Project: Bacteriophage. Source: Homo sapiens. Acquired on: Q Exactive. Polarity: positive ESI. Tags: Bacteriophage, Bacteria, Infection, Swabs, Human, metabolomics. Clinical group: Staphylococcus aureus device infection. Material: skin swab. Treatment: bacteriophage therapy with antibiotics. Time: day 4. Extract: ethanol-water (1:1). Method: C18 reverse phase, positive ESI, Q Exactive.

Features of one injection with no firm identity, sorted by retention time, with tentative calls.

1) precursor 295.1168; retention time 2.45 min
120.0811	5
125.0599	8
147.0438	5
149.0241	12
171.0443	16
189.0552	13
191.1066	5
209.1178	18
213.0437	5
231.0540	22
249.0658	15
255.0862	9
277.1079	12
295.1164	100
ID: Small ions: 125.0599 C7H9O2+, 120.0811 C8H10N+. Often a marker: 120.0811 (phenylalanine immonium); isomers are possible. No formula scored well. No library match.

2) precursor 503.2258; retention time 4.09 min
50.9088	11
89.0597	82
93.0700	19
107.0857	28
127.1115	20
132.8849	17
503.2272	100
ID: Small ions: 127.1115 C8H15O+, 107.0857 C8H11+, 93.0700 C7H9+, 89.0597 C4H9O2+. Often a marker: 89.0597 (polyethylene glycol unit); isomers are possible. Ranked ion formulas (unconfirmed): C25H36NaO9+ (score 0.31, explains 76%). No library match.

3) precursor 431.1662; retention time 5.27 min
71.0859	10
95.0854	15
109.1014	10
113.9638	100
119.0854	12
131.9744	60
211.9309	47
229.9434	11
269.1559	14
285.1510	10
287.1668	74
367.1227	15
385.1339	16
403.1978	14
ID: Small ions: 119.0854 C9H11+, 109.1014 C8H13+, 95.0854 C7H11+, 71.0859 C5H11+. No formula scored well. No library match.

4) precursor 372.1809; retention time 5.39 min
85.0286	7	C4H5O2+
95.0492	3
105.0336	100	C7H5O+
106.0368	16
120.0444	2
130.0502	2
163.0755	30	C10H11O2+
164.0799	7
200.1072	4	C13H14NO+ (loss of C8H12O4)
218.1177	5	C13H16NO2+ (loss of C8H10O3)
232.1331	4
250.1436	6	C14H20NO3+ (loss of C7H6O2)
268.2637	7
269.2673	8
ID: Tentative composition C21H26NO5+. Estimated probability 0.80.

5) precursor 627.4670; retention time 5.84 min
57.0704	33	C4H9+
69.0703	6	C5H9+
71.0859	27	C5H11+
73.0652	8	C4H9O+
85.1013	17	C6H13+
87.0441	11	C4H7O2+
89.0598	100	C4H9O2+
103.0391	10	C4H7O3+
105.0337	4
117.0910	6	C6H13O2+
133.0860	37	C6H13O3+
149.0597	6	C9H9O2+
177.1126	11	C8H17O4+
188.1027	4
ID: Tentatively CCCCCCCCCCCCOCCOCCOCCOCCOCCOCCOCCOCCOCCOCCO or a related isomer (C32H66O11, [M+H]+). Estimated probability 0.50.
Ranked candidates for C32H66O11 [M+H]+: CCCCCCCCCCCCOCCOCCOCCOCCOCCOCCOCCOCCOCCOCCO: 0.50; CC(C)CC(C)CC(CC(C)C)OCCOCCOCCOCCOCCOCCOCCOCCOCCOCCO: 0.05; not listed: 0.45

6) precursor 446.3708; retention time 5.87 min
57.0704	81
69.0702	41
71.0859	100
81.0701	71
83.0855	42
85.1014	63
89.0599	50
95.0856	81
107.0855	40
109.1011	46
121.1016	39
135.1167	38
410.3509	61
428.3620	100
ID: The ion is C29H49O3+. What was isolated is the M+1 isotope of that ion. Estimated probability 0.93.
